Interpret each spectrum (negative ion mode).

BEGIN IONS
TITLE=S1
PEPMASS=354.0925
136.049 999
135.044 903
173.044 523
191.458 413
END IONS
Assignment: Tentative composition C16H17O9-. The selected precursor is its M+1 isotope peak. Observed at 2.1 min. Collision energy 30.

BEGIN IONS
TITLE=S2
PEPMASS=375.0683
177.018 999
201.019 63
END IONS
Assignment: Tentatively Cryptochlorogenic acid, O=C(C=Cc1ccc(O)c(O)c1)OC1C(O)CC(O)(C(=O)O)CC1O or a related isomer (C16H18O9, [M+Na-2H]-). This ion alone may not settle the call. Observed at 2.1 min. Collision energy 30.
Fragment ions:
177.018: C9H5O4-

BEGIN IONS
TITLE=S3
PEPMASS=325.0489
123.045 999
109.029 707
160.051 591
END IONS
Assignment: Tentative composition C15H14ClO6-. Observed at 1.9 min. Collision energy 30.
Chance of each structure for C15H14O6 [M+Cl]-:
12% 2,2',3'-Trihydroxy-4,6-dimethoxybenzophenone, COc1cc(O)c(C(=O)c2cccc(O)c2O)c(OC)c1
88% other
Fragment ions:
123.045: C7H7O2-
109.029: C6H5O2-

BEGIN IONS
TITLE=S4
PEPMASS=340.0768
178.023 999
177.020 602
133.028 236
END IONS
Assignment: Tentative composition C15H15O9-. The selected precursor is its M+1 isotope peak. Observed at 2.1 min. Collision energy 30.

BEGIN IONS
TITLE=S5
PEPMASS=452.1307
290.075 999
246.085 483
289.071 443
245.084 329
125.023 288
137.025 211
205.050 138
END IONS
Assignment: Ion formula C21H23O11-; adduct and structure open. The selected precursor is its M+1 isotope peak. Observed at 1.8 min. Collision energy 30.

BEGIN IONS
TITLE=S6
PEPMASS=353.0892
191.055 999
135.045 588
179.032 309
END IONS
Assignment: Likely Chlorogenic Acid, O=C(C=Cc1ccc(O)c(O)c1)OC1CC(O)(C(=O)O)CC(O)C1O (C16H18O9, [M-H]-). Likely class: Cinnamic acids and derivatives. Observed at 1.9 min. Collision energy 30.
Chance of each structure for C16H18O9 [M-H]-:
86% Chlorogenic Acid, O=C(C=Cc1ccc(O)c(O)c1)OC1CC(O)(C(=O)O)CC(O)C1O
4% Cryptochlorogenic acid, O=C(C=Cc1ccc(O)c(O)c1)OC1C(O)CC(O)(C(=O)O)CC1O
10% other
Fragment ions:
191.055: C7H11O6- quinate
135.045: C8H7O2- from *C=Cc1ccc(O)c(O)c1

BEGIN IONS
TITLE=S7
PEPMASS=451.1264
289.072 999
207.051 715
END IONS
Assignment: Tentatively Catechin 7-O-glucopyranoside, OCC1OC(Oc2cc(O)c3c(c2)OC(c2ccc(O)c(O)c2)C(O)C3)C(O)C(O)C1O or a related isomer (C21H24O11, [M-H]-). Likely class: Flavonoids. A better scan would help confirm this. Observed at 2.1 min. Collision energy 30.
Chance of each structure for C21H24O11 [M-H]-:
38% Catechin 7-O-glucopyranoside, OCC1OC(Oc2cc(O)c3c(c2)OC(c2ccc(O)c(O)c2)C(O)C3)C(O)C(O)C1O
12% Catechin-5-O-glucoside, OCC1OC(Oc2cc(O)cc3c2CC(O)C(c2ccc(O)c(O)c2)O3)C(O)C(O)C1O
4% Catechin 4'-O-glucopyranoside, OCC1OC(Oc2ccc(C3Oc4cc(O)cc(O)c4CC3O)cc2O)C(O)C(O)C1O
3% Catechin 3'-glucoside, OCC1OC(Oc2cc(C3Oc4cc(O)cc(O)c4CC3O)ccc2O)C(O)C(O)C1O
3% OCC1OC(CO)(OC2Cc3c(O)cc(O)cc3OC2c2ccc(O)c(O)c2)C(O)C1O
40% other
Fragment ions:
289.072: C15H13O6-
207.051: C7H11O7-

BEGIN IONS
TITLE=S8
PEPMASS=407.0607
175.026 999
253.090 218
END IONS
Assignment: Tentative composition C16H16NaO11-. This ion alone may not settle the call. Observed at 2.0 min. Collision energy 30.

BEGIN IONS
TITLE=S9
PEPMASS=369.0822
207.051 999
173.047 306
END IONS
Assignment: Ion formula C16H17O10-; adduct and structure open. A better scan would help confirm this. Observed at 2.0 min. Collision energy 30.
Fragment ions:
207.051: C7H11O7-

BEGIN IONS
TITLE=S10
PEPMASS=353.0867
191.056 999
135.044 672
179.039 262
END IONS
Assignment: Likely Chlorogenic Acid, O=C(C=Cc1ccc(O)c(O)c1)OC1CC(O)(C(=O)O)CC(O)C1O (C16H18O9, [M-H]-). Likely class: Cinnamic acids and derivatives. Observed at 2.0 min. Collision energy 30.
Chance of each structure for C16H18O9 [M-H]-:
86% Chlorogenic Acid, O=C(C=Cc1ccc(O)c(O)c1)OC1CC(O)(C(=O)O)CC(O)C1O
4% Cryptochlorogenic acid, O=C(C=Cc1ccc(O)c(O)c1)OC1C(O)CC(O)(C(=O)O)CC1O
10% other
Fragment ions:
191.056: C7H11O6- quinate
135.044: C8H7O2- from *C=Cc1ccc(O)c(O)c1

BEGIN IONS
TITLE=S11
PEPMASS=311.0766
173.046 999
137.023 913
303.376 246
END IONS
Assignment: Tentative composition C14H15O8-. A better scan would help confirm this. Much of the strong signal is not assigned to this ion. Observed at 2.1 min. Collision energy 30.

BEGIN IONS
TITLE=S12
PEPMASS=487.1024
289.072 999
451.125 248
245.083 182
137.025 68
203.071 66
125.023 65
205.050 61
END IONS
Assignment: C21H24ClO11-; most likely C21H24O11 as [M+Cl]-. No structure assigned. Observed at 2.0 min. Collision energy 30.
Fragment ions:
451.125: C21H23O11-
289.072: C15H13O6-
205.050: C11H9O4-
203.071: C12H11O3-
137.025: C7H5O3-

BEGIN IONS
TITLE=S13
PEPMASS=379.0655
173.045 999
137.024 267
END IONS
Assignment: C15H16NaO10-; most likely C14H16O8 as [M-H+HCOONa]-. No structure assigned. Likely class: Organooxygen compounds. This ion alone may not settle the call. Observed at 1.9 min. Collision energy 30.
Fragment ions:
173.045: C7H9O5-
137.024: C7H5O3-

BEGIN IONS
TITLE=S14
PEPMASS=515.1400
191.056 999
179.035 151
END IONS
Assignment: Tentatively O=C(C=Cc1ccc(OC2OC(CO)C(O)C(O)C2O)c(O)c1)OC1CC(O)(C(=O)O)CC(O)C1O or a related isomer (C22H28O14, [M-H]-). A better scan would help confirm this. Observed at 2.0 min. Collision energy 30.
Chance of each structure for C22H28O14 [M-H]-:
15% O=C(C=Cc1ccc(OC2OC(CO)C(O)C(O)C2O)c(O)c1)OC1CC(O)(C(=O)O)CC(O)C1O
5% 4-O-(4-O-glucopyranosylcaffeoyl)quinic acid, O=C(C=Cc1ccc(OC2OC(CO)C(O)C(O)C2O)c(O)c1)OC1C(O)CC(O)(C(=O)O)CC1O
80% other
Fragment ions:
191.056: C7H11O6-
179.035: C9H7O4-

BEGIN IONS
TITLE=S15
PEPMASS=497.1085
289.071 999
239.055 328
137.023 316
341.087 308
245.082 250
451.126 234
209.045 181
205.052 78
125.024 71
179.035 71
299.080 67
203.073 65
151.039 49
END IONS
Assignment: C19H26ClO13-; most likely C19H26O13 as [M+Cl]-. No structure assigned. This ion alone may not settle the call. Observed at 1.9 min. Collision energy 30.
Fragment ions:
341.087: C15H17O9-
245.082: C14H13O4-
239.055: C11H11O6-
209.045: C10H9O5-
179.035: C9H7O4-
151.039: C8H7O3-
137.023: C7H5O3-
125.024: C6H5O3-

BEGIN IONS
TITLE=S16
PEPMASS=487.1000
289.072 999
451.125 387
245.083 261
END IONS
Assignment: C21H24ClO11-; most likely C21H24O11 as [M+Cl]-. No structure assigned. Observed at 2.1 min. Collision energy 30.
Fragment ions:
451.125: C21H23O11-
289.072: C15H13O6-
245.083: C14H13O4-

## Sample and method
Species: Ipomoea batatas
Acquired on: Shimadzu LCMS-9030
Preparation in this study: Leaves ground in liquid nitrogen, extracted with 80% ice-cold methanol, sonicated, centrifuged, filtered (0.22 µm). Reversed-phase C18 UHPLC, Shimadzu LCMS-9030 qTOF, negative mode.
Method: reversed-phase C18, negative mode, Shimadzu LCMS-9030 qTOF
Material: leaves
Strain: Bellevue
Extract: 80% methanol
Run details: number: 3
Dataset: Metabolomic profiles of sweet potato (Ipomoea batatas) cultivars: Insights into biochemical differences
